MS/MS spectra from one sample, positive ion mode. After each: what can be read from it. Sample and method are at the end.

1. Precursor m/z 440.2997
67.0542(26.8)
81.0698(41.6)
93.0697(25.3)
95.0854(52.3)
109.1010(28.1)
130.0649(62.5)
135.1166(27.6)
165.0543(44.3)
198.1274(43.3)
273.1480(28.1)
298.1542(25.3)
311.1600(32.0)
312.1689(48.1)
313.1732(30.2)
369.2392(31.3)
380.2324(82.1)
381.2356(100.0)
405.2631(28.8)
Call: Ion formula probably C24H42NO6+. Confidence 0.59. Elutes at 5.1 min.
Annotated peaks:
- 67.0542 = C5H7+
- 81.0698 = C6H9+
- 93.0697 = C7H9+
- 95.0854 = C7H11+
- 109.1010 = C8H13+
- 130.0649 = C9H8N+
- 135.1166 = C10H15+
- 165.0543 = C9H9O3+
- 198.1274 = C14H16N+
- 405.2631 = C24H37O5+ loss of H2O + NH3

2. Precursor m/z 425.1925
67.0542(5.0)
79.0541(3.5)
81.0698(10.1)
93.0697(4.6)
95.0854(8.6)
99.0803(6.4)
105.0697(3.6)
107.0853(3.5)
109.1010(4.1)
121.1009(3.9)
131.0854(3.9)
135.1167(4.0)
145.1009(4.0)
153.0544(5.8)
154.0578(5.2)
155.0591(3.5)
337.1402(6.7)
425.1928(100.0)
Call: Ion formula probably C23H30NaO6+. This scan alone may not settle the call. Confidence 0.81. Elutes at 5.1 min.
Annotated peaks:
- 67.0542 = C5H7+
- 79.0541 = C6H7+
- 81.0698 = C6H9+
- 93.0697 = C7H9+
- 95.0854 = C7H11+
- 99.0803 = C6H11O+
- 105.0697 = C8H9+
- 107.0853 = C8H11+
- 109.1010 = C8H13+
- 121.1009 = C9H13+
- 131.0854 = C10H11+
- 135.1167 = C10H15+
- 145.1009 = C11H13+
- 153.0544 = C8H9O3+
- 337.1402 = C19H22NaO4+ loss of C4H8O2
- 425.1928 = precursor

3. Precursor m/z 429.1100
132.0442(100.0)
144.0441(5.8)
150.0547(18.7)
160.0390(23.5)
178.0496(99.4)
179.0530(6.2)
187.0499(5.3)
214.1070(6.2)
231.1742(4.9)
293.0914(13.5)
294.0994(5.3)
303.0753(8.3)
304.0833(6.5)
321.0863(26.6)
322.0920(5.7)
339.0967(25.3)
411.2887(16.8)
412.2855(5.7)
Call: Ion formula probably C21H21N2O6S+. Confidence 0.67. Elutes at 5.1 min.
Annotated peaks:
- 132.0442 = C8H6NO+
- 144.0441 = C9H6NO+
- 150.0547 = C8H8NO2+
- 160.0390 = C9H6NO2+
- 178.0496 = C9H8NO3+
- 187.0499 = C10H7N2O2+
- 293.0914 = C17H13N2O3+
- 303.0753 = C18H11N2O3+
- 321.0863 = C18H13N2O4+
- 339.0967 = C18H15N2O5+ loss of C3H6OS

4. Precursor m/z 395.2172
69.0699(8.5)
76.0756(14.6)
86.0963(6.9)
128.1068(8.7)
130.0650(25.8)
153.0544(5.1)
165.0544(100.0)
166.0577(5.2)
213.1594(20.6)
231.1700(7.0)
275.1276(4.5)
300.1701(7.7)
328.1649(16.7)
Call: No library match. Candidate ion formulas, none certain: C20H31N2O6+ 0.37. Small ions: 153.0544 C8H9O3+, 130.0650 C9H8N+, 128.1068 C7H14NO+, 86.0963 C5H12N+, 76.0756 C3H10NO+, 69.0699 C5H9+. Elutes at 5.1 min.

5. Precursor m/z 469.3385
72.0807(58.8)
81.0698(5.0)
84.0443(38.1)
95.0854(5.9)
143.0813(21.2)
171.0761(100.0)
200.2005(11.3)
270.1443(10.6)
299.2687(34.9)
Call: Ion formula probably C24H45N4O5+. Confidence 0.73. Elutes at 5.1 min.
Annotated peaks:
- 72.0807 = C4H10N+
- 81.0698 = C6H9+
- 84.0443 = C4H6NO+
- 95.0854 = C7H11+
- 143.0813 = C6H11N2O2+
- 171.0761 = C7H11N2O3+
- 200.2005 = C12H26NO+
- 270.1443 = C12H20N3O4+
- 299.2687 = C17H35N2O2+
Chance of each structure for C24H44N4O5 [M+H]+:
- 0.12 CCCCCCCCCCCC(=O)NC(=O)C(NC(=O)C(CCC(N)=O)NC(C)=O)C(C)C (in silico)
- 0.88 other

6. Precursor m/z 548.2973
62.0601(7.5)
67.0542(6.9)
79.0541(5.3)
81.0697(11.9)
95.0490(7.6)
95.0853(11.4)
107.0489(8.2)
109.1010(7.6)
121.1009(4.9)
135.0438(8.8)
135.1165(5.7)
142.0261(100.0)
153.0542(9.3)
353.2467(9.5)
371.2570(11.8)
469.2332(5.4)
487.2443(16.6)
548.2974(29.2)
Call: [M+H]+ of C26H46NO9P, probably AKML D, CC1CCCC=CCCCCCCCCC(O)C(O)C2OC2C(OP(=O)(O)OCCN)CC=CC(=O)O1. Confidence 0.73. Elutes at 5.1 min.
Annotated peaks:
- 62.0601 = C2H8NO+
- 67.0542 = C5H7+
- 79.0541 = C6H7+
- 81.0697 = C6H9+
- 95.0490 = C6H7O+
- 95.0853 = C7H11+
- 107.0489 = C7H7O+
- 109.1010 = C8H13+
- 121.1009 = C9H13+
- 135.0438 = C8H7O2+
- 135.1165 = C10H15+
- 142.0261 = C2H9NO4P+
- 153.0542 = C8H9O3+
- 353.2467 = C24H33O2+
- 371.2570 = C24H35O3+
- 469.2332 = C24H38O7P+ loss of C2H9NO2
- 487.2443 = C24H40O8P+ loss of C2H7NO
- 548.2974 = precursor
Chance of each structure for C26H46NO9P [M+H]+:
- 0.73 AKML D, CC1CCCC=CCCCCCCCCC(O)C(O)C2OC2C(OP(=O)(O)OCCN)CC=CC(=O)O1
- 0.27 other

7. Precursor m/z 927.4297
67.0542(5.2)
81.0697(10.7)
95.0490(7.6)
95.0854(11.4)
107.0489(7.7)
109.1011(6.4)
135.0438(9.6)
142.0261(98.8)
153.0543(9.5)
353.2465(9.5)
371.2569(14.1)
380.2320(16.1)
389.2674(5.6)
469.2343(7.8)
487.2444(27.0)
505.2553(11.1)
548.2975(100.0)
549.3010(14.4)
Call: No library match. No formula scored well. Small ions: 153.0543 C8H9O3+, 109.1011 C8H13+, 107.0489 C7H7O+, 95.0854 C7H11+, 95.0490 C6H7O+, 81.0697 C6H9+, 67.0542 C5H7+. Elutes at 5.2 min.

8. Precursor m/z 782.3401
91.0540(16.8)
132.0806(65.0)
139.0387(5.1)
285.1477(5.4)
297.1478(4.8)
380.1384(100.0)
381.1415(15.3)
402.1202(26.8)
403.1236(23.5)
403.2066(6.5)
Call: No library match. No formula scored well. Small ions: 139.0387 C7H7O3+, 132.0806 C9H10N+, 91.0540 C7H7+. Elutes at 5.2 min.

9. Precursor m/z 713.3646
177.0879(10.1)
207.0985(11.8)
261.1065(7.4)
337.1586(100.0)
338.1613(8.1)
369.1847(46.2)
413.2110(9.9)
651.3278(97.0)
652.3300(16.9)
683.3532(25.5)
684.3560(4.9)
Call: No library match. No formula scored well. Losses from the precursor: CH2O to 683.3532. Elutes at 5.3 min.

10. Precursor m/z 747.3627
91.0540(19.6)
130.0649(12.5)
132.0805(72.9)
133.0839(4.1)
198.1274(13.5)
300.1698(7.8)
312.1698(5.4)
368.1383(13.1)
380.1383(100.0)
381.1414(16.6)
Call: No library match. No formula scored well. Small ions: 132.0805 C9H10N+, 130.0649 C9H8N+, 91.0540 C7H7+. Elutes at 5.3 min.

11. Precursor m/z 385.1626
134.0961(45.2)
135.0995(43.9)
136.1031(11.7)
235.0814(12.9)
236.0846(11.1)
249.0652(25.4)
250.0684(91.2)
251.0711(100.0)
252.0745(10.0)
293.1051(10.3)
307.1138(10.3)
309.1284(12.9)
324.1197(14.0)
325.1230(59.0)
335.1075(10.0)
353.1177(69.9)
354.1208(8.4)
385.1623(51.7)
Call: Ion formula probably C20H26NaO6+. This scan alone may not settle the call. Elutes at 5.4 min.

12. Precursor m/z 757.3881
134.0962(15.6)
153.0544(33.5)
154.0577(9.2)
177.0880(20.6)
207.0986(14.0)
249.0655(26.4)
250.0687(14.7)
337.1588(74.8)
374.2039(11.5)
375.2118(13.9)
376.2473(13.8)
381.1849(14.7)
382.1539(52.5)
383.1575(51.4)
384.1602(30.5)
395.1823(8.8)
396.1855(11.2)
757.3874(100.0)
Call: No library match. No formula scored well. Small ions: 153.0544 C8H9O3+, 134.0962 C9H12N+. Elutes at 5.5 min.

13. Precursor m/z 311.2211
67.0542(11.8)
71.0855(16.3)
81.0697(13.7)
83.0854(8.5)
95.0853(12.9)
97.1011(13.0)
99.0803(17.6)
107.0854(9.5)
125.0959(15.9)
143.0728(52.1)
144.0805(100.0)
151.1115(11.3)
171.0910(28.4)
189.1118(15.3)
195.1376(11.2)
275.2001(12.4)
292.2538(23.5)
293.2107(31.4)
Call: Ion formula probably C18H31O4+. Elutes at 5.5 min.

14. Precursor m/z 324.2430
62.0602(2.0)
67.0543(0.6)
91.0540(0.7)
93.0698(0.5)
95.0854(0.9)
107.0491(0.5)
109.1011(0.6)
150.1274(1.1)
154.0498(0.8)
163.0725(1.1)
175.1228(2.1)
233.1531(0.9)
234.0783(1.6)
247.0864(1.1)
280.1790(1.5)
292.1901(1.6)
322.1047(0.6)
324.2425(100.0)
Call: Tentatively 4-[4-(diethylamino)benzenecarboximidoyl]-N,N-diethylaniline, CCN(CC)c1ccc(C(=N)c2ccc(N(CC)CC)cc2)cc1 (C21H29N3, [M+H]+). Elutes at 5.5 min.

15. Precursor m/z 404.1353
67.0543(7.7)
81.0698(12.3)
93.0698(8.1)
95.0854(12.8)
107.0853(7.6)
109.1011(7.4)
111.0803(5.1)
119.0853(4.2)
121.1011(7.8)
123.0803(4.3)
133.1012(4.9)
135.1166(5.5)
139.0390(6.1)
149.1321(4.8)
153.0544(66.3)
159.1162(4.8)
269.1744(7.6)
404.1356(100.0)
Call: Tentatively Benzomalvin-A, CN1C(=O)c2ccccc2-n2c(nc3ccccc3c2=O)C1Cc1ccccc1 (C24H19N3O2, [M+Na]+). Another ion of the same compound would help confirm this. Confidence 0.55. Elutes at 5.5 min.
Annotated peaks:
- 67.0543 = C5H7+
- 81.0698 = C6H9+
- 93.0698 = C7H9+
- 95.0854 = C7H11+
- 107.0853 = C8H11+
- 111.0803 = C7H11O+
- 119.0853 = C9H11+
- 123.0803 = C8H11O+
- 133.1012 = C10H13+
- 153.0544 = C9H8NNa+•
- 404.1356 = precursor

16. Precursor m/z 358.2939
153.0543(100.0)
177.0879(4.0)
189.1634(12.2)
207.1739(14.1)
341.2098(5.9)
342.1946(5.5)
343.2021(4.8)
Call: Ion formula probably C20H40NO4+. This scan alone may not settle the call. Confidence 0.90. Elutes at 5.6 min.
Annotated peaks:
- 153.0543 = C8H9O3+
- 189.1634 = C14H21+

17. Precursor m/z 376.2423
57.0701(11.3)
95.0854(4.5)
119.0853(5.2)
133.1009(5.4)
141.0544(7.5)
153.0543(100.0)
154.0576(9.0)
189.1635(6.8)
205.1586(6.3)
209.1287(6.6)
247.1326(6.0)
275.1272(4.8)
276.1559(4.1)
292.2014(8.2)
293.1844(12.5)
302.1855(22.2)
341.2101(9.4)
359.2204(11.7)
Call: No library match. No formula scored well. Small ions: 153.0543 C8H9O3+, 141.0544 C7H9O3+, 133.1009 C10H13+, 119.0853 C9H11+, 57.0701 C4H9+. Elutes at 5.6 min.

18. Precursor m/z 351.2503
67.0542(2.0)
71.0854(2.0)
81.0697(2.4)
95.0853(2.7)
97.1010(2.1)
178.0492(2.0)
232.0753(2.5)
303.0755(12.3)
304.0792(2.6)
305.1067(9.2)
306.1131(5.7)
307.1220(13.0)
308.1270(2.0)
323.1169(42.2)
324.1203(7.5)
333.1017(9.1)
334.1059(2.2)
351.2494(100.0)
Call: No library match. No formula scored well. Small ions: 97.1010 C7H13+, 95.0853 C7H11+, 81.0697 C6H9+. Elutes at 5.6 min.

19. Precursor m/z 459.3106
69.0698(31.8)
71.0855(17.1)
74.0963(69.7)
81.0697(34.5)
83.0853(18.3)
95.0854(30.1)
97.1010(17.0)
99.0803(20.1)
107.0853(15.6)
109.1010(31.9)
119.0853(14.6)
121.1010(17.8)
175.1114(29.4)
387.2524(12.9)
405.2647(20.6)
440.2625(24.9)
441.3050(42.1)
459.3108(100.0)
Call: The ion is C28H43O5+. This scan alone may not settle the call. Confidence 0.92. Elutes at 5.6 min.
Annotated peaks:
- 69.0698 = C5H9+
- 71.0855 = C5H11+
- 81.0697 = C6H9+
- 83.0853 = C6H11+
- 95.0854 = C7H11+
- 97.1010 = C7H13+
- 99.0803 = C6H11O+
- 107.0853 = C8H11+
- 109.1010 = C8H13+
- 119.0853 = C9H11+
- 121.1010 = C9H13+
- 175.1114 = C12H15O+
- 387.2524 = C24H35O4+ loss of C4H8O
- 459.3108 = precursor

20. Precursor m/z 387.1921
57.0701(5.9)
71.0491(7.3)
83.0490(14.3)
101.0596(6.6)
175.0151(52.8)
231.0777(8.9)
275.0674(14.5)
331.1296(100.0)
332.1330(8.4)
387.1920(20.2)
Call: Ion formula probably C21H27N2O5+. Elutes at 5.7 min.

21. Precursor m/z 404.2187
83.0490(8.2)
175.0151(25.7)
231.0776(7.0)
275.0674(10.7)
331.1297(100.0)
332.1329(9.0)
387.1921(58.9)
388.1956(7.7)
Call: Likely metal adduct ion. Confidence 0.57. Elutes at 5.7 min.

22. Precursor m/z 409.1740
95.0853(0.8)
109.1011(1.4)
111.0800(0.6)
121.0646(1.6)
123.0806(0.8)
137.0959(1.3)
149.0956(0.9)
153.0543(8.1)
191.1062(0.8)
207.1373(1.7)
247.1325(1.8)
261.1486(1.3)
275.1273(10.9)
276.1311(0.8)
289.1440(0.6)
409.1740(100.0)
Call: Ion formula probably C21H26N2NaO5+. Another ion of the same compound would help confirm this. Confidence 0.62. Elutes at 5.7 min.
Annotated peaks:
- 95.0853 = C7H11+
- 109.1011 = C8H13+
- 111.0800 = C7H11O+
- 121.0646 = C8H9O+
- 123.0806 = C8H11O+
- 137.0959 = C9H13O+
- 149.0956 = C10H13O+
- 153.0543 = C8H9O3+
- 191.1062 = C12H15O2+
- 207.1373 = C13H19O2+
- 247.1325 = C15H19O3+
- 261.1486 = C16H21O3+
- 275.1273 = C16H19O4+
- 409.1740 = precursor

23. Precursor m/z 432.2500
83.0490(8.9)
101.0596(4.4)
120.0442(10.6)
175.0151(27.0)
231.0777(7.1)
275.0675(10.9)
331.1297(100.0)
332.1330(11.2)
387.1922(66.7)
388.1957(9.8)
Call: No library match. Candidate ion formulas, none certain: C21H39NO6P+ 0.33. Losses from the precursor: C2H7N to 387.1922. Small ions: 83.0490 C5H7O+. Elutes at 5.7 min.

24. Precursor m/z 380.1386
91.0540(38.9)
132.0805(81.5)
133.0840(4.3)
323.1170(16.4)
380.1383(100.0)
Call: [M+H]+ of C24H17N3O2, probably Benzomalvin B, CN1C(=O)c2ccccc2-n2c(nc3ccccc3c2=O)C1=Cc1ccccc1. Likely class: Pyrimidodiazepines. Confidence 0.73. Elutes at 5.7 min.
Annotated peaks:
- 91.0540 = C7H7+ benzyl/tropylium
- 132.0805 = C9H10N+
- 323.1170 = C22H15N2O+ loss of C2H3NO
- 380.1383 = precursor
Chance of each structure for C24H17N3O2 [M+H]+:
- 0.73 Benzomalvin B, CN1C(=O)c2ccccc2-n2c(nc3ccccc3c2=O)C1=Cc1ccccc1
- 0.27 other

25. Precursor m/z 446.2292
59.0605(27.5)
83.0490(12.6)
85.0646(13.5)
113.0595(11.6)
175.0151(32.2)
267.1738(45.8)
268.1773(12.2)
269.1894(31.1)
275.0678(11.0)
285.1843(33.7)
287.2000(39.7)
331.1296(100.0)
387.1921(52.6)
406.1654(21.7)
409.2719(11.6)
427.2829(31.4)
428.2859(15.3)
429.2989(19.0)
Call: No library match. Candidate ion formulas, none certain: C21H37NO7P+ 0.35. Small ions: 113.0595 C6H9O2+, 85.0646 C5H9O+, 83.0490 C5H7O+, 59.0605 C2H7N2+. Elutes at 5.7 min.

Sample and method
Species named by the depositors: Alternaria
Acquired on: Q Exactive
Preparation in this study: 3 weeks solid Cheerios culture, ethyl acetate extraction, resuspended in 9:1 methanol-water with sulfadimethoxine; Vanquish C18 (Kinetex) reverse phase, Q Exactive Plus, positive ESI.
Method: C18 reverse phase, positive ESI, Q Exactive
Material: fungal culture extract
Time: 3 weeks
Extract: ethyl acetate
Data set: Chemical and Genetic Fungal Diversity
Tags: LCMS, ALTERNARIA
MassIVE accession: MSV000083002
